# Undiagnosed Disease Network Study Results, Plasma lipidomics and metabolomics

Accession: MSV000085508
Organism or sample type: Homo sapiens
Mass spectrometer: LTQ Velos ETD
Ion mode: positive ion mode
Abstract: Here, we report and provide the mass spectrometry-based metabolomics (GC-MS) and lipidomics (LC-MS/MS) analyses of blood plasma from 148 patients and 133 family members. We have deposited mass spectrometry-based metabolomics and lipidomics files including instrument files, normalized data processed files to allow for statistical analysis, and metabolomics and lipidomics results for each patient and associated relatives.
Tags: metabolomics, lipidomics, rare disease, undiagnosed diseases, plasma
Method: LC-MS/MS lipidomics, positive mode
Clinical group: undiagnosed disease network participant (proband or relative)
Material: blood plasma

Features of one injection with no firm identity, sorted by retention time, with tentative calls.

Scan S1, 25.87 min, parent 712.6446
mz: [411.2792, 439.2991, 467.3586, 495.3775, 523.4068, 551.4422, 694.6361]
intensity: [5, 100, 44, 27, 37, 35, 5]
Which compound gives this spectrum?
Best ion formula, uncertain: C43H86NO6+. Much of the strong signal is not assigned to this ion.

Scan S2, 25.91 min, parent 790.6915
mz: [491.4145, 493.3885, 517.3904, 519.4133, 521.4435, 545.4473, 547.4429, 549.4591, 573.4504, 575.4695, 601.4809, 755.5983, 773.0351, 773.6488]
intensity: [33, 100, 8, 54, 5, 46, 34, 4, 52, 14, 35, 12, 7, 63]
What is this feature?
Ion formula C49H92NO6+; adduct and structure open. A better scan would help confirm this.

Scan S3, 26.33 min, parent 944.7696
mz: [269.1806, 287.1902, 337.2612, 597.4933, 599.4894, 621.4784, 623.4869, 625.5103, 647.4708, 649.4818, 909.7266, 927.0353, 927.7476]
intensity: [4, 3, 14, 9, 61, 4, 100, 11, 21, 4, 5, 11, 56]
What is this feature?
Ion formula C61H102NO6+; adduct and structure open.

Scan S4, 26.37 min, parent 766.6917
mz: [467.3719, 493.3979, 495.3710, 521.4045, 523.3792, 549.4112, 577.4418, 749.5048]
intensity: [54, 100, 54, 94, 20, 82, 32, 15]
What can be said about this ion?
Ion formula C47H92NO6+; adduct and structure open. A better scan would help confirm this. Much of the strong signal is not assigned to this ion.

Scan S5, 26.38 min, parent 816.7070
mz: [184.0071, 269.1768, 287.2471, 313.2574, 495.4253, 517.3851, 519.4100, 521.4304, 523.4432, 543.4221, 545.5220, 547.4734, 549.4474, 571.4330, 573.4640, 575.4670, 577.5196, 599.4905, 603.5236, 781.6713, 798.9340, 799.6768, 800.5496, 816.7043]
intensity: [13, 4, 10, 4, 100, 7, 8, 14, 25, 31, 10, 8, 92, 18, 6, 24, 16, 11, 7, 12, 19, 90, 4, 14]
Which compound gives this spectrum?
Best ion formula, uncertain: C51H94NO6+.

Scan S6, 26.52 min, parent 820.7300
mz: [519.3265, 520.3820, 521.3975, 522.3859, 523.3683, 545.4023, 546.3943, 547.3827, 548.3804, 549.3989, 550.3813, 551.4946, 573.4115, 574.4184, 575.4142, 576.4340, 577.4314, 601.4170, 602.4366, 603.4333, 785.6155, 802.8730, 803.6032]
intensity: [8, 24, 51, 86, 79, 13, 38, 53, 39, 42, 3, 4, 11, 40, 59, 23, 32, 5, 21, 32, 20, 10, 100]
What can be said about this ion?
Best ion formula, uncertain: C51H96NO6+. The selected precursor is its M+2 isotope peak.

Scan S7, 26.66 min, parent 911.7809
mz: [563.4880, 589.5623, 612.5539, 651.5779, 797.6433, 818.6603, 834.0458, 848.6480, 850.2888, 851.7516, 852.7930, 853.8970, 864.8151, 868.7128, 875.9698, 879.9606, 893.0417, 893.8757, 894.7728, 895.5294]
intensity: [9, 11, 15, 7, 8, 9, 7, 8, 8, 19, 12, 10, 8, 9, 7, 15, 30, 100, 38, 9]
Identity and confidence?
Best ion formula, uncertain: C57H103N2O6+. Another ion of the same compound would help confirm this.

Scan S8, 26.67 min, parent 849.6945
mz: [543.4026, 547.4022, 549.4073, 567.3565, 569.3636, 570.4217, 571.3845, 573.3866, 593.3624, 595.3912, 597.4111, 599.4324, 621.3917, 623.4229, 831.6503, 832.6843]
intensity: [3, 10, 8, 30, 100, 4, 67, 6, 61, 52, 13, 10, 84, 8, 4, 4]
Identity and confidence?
Ion formula C53H94NaO6+; adduct and structure open. A better scan would help confirm this. Much of the strong signal is not assigned to this ion.

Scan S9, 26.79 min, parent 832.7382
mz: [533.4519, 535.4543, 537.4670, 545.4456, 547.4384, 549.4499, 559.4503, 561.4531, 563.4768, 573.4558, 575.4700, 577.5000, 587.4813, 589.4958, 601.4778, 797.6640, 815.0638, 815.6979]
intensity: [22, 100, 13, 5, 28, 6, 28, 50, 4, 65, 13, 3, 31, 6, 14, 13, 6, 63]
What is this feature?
Best ion formula, uncertain: C52H98NO6+.

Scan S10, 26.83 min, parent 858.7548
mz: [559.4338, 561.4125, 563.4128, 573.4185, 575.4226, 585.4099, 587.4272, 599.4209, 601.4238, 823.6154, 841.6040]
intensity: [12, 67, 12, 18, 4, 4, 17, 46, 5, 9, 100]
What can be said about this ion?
Ion formula C54H100NO6+; adduct and structure open. A better scan would help confirm this. Much of the strong signal is not assigned to this ion.

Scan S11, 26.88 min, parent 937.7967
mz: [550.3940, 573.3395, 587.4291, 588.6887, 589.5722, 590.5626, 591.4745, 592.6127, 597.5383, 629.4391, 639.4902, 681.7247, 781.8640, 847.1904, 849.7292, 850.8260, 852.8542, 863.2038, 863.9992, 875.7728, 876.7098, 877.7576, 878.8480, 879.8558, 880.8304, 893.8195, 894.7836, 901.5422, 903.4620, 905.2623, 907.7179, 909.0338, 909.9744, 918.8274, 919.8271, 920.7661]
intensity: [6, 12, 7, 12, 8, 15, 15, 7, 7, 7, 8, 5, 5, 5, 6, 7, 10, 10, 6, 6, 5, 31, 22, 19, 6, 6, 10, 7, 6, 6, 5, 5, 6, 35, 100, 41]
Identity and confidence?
Best ion formula, uncertain: C59H105N2O6+. Another ion of the same compound would help confirm this.

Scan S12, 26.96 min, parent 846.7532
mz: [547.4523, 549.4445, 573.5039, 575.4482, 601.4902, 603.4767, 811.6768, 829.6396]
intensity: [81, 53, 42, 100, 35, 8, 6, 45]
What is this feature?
Best ion formula, uncertain: C53H100NO6+. Much of the strong signal is not assigned to this ion.

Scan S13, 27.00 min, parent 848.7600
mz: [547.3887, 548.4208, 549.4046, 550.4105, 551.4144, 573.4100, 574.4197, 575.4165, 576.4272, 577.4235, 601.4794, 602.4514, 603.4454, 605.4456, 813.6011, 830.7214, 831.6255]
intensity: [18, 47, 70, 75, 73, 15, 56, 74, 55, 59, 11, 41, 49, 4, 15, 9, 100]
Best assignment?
Best ion formula, uncertain: C53H100NO6+. The selected precursor is its M+2 isotope peak.

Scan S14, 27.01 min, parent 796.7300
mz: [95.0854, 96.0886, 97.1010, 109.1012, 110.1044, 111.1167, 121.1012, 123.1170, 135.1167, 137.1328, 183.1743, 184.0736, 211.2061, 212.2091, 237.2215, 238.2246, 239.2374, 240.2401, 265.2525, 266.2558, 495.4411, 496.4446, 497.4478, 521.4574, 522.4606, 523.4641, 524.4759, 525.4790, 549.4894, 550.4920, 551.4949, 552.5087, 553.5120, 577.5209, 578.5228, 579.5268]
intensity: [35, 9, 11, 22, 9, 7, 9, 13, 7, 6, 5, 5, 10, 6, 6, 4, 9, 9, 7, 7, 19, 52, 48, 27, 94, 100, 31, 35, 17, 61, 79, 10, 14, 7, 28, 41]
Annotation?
Best ion formula, uncertain: C49H96NO6+. The selected precursor is its M+2 isotope peak.

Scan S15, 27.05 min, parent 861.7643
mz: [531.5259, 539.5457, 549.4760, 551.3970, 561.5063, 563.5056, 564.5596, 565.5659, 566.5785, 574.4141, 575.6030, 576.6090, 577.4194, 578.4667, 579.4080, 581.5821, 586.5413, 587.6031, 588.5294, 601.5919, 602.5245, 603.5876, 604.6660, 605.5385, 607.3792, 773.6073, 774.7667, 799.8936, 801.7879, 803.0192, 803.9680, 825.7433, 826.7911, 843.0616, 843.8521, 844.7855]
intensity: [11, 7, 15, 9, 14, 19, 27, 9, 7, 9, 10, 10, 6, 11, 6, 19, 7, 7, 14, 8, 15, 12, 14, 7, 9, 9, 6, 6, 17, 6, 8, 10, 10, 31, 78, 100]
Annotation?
Best ion formula, uncertain: C53H101N2O6+. Another ion of the same compound would help confirm this.

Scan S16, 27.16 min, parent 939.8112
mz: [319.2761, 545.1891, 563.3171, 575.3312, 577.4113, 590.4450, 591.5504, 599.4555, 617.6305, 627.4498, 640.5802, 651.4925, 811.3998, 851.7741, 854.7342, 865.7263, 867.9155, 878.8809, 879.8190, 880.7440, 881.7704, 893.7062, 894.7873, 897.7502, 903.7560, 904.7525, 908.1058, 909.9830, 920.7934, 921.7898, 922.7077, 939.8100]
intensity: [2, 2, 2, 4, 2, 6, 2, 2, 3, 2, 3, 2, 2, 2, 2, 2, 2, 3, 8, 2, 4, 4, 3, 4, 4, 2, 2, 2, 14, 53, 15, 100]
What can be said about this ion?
Best ion formula, uncertain: C59H107N2O6+. Another ion of the same compound would help confirm this.
